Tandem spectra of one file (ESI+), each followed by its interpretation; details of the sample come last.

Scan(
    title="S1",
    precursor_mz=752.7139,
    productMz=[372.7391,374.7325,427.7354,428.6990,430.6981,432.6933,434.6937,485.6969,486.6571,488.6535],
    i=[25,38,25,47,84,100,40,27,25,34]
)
Best ion formula, uncertain: C47H94NO5+. Much of the strong signal is not assigned to this ion. Eluted at 10.2 min.

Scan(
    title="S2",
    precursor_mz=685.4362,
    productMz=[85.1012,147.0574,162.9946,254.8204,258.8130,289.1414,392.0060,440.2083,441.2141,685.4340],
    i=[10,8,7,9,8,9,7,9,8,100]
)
Composition C42H63NaO4P+; not identified further. Another ion of the same compound would help confirm this. Eluted at 11.1 min.

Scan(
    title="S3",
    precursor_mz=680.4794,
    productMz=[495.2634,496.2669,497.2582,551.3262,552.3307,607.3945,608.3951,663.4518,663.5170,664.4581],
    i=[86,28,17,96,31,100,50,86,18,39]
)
[M+NH4]+ of C42H63O4P, probably Tris(2,4-di-tert-butylphenyl)phosphate, CC(C)(C)c1ccc(OP(=O)(Oc2ccc(C(C)(C)C)cc2C(C)(C)C)Oc2ccc(C(C)(C)C)cc2C(C)(C)C)c(C(C)(C)C)c1. Likely class: Organic phosphoric acids and derivatives. Confidence 0.78. Eluted at 11.1 min.
Fragment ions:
663.4518 = C42H64O4P+
607.3945 = C38H56O4P+
551.3262 = C34H48O4P+
495.2634 = C30H40O4P+
Structure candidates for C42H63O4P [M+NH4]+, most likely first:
Tris(2,4-di-tert-butylphenyl)phosphate, CC(C)(C)c1ccc(OP(=O)(Oc2ccc(C(C)(C)C)cc2C(C)(C)C)Oc2ccc(C(C)(C)C)cc2C(C)(C)C)c(C(C)(C)C)c1 0.78
other 0.22

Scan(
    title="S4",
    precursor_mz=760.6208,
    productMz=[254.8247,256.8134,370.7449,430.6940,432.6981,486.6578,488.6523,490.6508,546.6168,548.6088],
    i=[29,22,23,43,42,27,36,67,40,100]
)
Best ion formula, uncertain: C43H87NO7P+. Much of the strong signal is not assigned to this ion. Eluted at 11.6 min.

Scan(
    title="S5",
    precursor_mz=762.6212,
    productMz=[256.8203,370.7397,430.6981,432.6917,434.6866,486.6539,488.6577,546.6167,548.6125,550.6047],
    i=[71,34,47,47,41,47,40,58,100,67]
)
No formula scored well. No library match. Eluted at 12.0 min.

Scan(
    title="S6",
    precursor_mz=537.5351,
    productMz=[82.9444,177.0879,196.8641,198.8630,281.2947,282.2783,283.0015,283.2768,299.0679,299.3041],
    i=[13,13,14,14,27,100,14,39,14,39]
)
C34H69N2O2+; most likely C34H68N2O2 as [M+H]+. No structure assigned. Eluted at 12.2 min.

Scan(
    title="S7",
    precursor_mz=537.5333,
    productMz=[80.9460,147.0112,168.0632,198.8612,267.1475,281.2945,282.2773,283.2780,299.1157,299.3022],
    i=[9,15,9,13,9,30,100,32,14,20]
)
Best ion formula, uncertain: C34H69N2O2+. Confidence 0.58. Eluted at 12.2 min.
Fragment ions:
282.2773 = C18H36NO+
281.2945 = C18H37N2+
Structure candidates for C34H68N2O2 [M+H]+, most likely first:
N-[2-(hexadecanoylamino)ethyl]hexadecanamide, CCCCCCCCCCCCCCCC(=O)NCCNC(=O)CCCCCCCCCCCCCCC 0.38
other 0.62

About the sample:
Acquired on: maXis
Study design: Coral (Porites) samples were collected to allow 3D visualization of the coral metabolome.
Run type: blank
Project: 3D Coral Metabolomics
